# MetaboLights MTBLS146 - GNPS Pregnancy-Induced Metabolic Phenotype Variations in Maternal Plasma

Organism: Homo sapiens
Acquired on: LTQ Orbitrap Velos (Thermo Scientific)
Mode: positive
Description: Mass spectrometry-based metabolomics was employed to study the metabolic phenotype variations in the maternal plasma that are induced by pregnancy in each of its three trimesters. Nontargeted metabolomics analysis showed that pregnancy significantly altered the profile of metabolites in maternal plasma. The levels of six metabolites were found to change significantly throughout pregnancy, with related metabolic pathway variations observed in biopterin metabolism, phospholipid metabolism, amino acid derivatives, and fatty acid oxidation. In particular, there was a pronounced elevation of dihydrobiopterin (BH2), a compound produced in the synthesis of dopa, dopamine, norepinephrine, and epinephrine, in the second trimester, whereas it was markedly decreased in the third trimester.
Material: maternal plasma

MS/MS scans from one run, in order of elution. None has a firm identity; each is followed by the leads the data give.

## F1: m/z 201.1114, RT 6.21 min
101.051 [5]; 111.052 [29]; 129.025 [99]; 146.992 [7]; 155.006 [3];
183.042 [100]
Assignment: Best ion formula, uncertain: C10H17O4+. A better scan would help confirm this. Some main peaks are unassigned, so the spectrum may be mixed.

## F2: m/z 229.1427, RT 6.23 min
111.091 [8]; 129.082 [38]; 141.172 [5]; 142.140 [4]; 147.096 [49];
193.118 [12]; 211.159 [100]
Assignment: Best ion formula, uncertain: C12H21O4+. A better scan would help confirm this. Some main peaks are unassigned, so the spectrum may be mixed.

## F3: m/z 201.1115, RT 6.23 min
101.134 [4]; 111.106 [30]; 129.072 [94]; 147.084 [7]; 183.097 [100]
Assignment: Best ion formula, uncertain: C10H17O4+. A better scan would help confirm this. Some main peaks are unassigned, so the spectrum may be mixed.
